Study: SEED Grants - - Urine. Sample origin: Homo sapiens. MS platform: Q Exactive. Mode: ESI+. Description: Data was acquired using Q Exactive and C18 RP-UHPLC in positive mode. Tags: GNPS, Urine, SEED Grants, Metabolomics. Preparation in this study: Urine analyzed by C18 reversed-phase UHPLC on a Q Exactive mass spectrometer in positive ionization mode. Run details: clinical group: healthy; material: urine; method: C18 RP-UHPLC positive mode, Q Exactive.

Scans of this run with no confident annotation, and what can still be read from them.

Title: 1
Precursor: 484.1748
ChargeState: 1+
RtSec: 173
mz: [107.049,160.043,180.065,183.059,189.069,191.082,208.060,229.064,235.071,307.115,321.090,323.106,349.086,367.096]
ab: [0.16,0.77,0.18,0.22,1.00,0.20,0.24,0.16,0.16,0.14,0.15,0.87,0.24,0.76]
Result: Ranked ion formulas (unconfirmed): C21H30N3O8S+, score 0.68. If right, neutral C21H29N3O8S, [M+H]+. Assuming C21H30N3O8S+: fragment formulas: 367.096 C16H19N2O6S+, 349.086 C16H17N2O5S+, 323.106 C15H19N2O4S+, 321.090 C15H17N2O4S+, 235.071 C11H11N2O4+, 208.060 C10H10NO4+, 191.082 C10H11N2O2+, 183.059 C8H11N2OS+, 180.065 C9H10NO3+, 160.043 C6H10NO2S+, 107.049 C7H7O+.

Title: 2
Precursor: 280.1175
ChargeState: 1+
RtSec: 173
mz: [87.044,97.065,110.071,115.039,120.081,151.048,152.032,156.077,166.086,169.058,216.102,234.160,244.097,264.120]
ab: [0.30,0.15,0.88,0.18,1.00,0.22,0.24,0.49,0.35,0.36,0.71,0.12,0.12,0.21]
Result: Tentatively 5-[[(1S)-1-carboxy-2-phenylethyl]amino]-5-oxopentanoic acid, O=C(O)CCCC(=O)NC(Cc1ccccc1)C(=O)O (C14H17NO5, [M+H]+). Class: Carboxylic acids and derivatives.
Annotated peaks: 87.044: C4H7O2+ (C10H11NO3 lost); 97.065: C6H9O+ (C8H9NO4 lost); 115.039: C5H7O3+ (C9H11NO2 lost); 120.081: C8H10N+ (C6H8O5 lost); 166.086: C9H12NO2+ (C5H6O3 lost); 216.102: C13H14NO2+ (CH2O2 + H2O lost); 244.097: C14H14NO3+ (2 H2O lost)
Structure candidates for C14H17NO5 [M+H]+, most likely first: 5-[[(1S)-1-carboxy-2-phenylethyl]amino]-5-oxopentanoic acid, O=C(O)CCCC(=O)NC(Cc1ccccc1)C(=O)O, p=0.58; other, p=0.42

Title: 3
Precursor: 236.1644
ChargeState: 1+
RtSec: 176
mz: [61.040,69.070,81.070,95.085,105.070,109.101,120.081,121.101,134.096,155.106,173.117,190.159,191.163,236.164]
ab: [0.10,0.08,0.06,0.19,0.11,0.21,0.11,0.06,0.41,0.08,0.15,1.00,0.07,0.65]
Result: Tentatively 2-(pentylamino)-3-phenylpropanoic acid, CCCCCNC(Cc1ccccc1)C(=O)O or a related isomer (C14H21NO2, [M+H]+). Class: Carboxylic acids and derivatives.
Annotated peaks: 69.070: C5H9+ (C9H13NO2 lost); 81.070: C6H9+ (C8H13NO2 lost); 95.085: C7H11+ (C7H11NO2 lost); 105.070: C8H9+ (C6H13NO2 lost); 109.101: C8H13+ (C6H9NO2 lost); 120.081: C8H10N+ (C6H12O2 lost); 121.101: C9H13+ (C5H9NO2 lost); 134.096: C9H12N+ (C5H10O2 lost); 155.106: C9H15O2+ (C5H7N lost); 190.159: C13H20N+ (CH2O2 lost); 236.164: precursor
Structure candidates for C14H21NO2 [M+H]+, most likely first: 2-(pentylamino)-3-phenylpropanoic acid, CCCCCNC(Cc1ccccc1)C(=O)O, p=0.35; 2-(3-methylbutylamino)-3-phenylpropanoic acid, CC(C)CCNC(Cc1ccccc1)C(=O)O, p=0.17; other, p=0.48

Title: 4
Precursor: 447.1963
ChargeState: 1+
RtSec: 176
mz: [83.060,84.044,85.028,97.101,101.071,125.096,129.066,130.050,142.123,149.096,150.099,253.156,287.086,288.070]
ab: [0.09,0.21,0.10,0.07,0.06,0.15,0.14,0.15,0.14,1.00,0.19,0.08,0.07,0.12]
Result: Ion formula probably C19H31N2O10+.
Annotated peaks: 83.060: C4H7N2+; 84.044: C4H6NO+; 85.028: C4H5O2+; 97.101: C7H13+; 101.071: C4H9N2O+; 125.096: C8H13O+; 129.066: C5H9N2O2+; 130.050: C5H8NO3+; 142.123: C8H16NO+; 149.096: C10H13O+; 253.156: C13H21N2O3+ (C6H10O7 lost); 287.086: C11H15N2O7+ (C8H16O3 lost); 288.070: C11H14NO8+ (C8H17NO2 lost)

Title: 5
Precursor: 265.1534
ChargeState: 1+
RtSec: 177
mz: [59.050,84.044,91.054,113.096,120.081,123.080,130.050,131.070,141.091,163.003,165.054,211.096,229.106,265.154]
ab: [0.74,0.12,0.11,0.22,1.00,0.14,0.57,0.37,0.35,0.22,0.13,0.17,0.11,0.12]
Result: Small ions: 130.050 C5H8NO3+, 123.080 C8H11O+, 120.081 C8H10N+, 91.054 C7H7+, 84.044 C4H6NO+, 59.050 C3H7O+. Ranked ion formulas (unconfirmed): C14H21N2O3+, score 0.08.

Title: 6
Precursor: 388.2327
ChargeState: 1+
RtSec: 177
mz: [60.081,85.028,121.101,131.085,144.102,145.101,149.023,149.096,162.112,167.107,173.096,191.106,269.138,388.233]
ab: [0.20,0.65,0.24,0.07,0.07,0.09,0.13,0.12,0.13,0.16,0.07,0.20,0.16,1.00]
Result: C19H34NO7+; most likely C19H33NO7 as [M+H]+. No structure assigned. Class: Fatty Acyls.
Annotated peaks: 60.081: C3H10N+; 85.028: C4H5O2+; 121.101: C9H13+; 131.085: C10H11+; 144.102: C7H14NO2+; 145.101: C11H13+; 149.023: C8H5O3+; 149.096: C10H13O+; 162.112: C7H16NO3+; 167.107: C10H15O2+; 173.096: C12H13O+; 191.106: C12H15O2+ (C7H19NO5 lost); 269.138: C14H21O5+ (C5H13NO2 lost); 388.233: precursor

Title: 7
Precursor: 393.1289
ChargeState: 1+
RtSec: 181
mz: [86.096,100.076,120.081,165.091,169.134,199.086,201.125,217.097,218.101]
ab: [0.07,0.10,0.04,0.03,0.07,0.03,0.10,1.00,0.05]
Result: Ion formula probably C18H21N2O8+.
Annotated peaks: 86.096: C5H12N+; 100.076: C5H10NO+; 217.097: C12H13N2O2+ (C6H8O6 lost)

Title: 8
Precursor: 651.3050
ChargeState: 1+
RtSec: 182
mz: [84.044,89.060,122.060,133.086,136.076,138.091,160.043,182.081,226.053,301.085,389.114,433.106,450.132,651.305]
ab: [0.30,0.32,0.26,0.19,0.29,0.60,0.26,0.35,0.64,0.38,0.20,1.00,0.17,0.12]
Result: Small ions: 136.076 C8H10NO+, 89.060 C4H9O2+, 84.044 C4H6NO+.
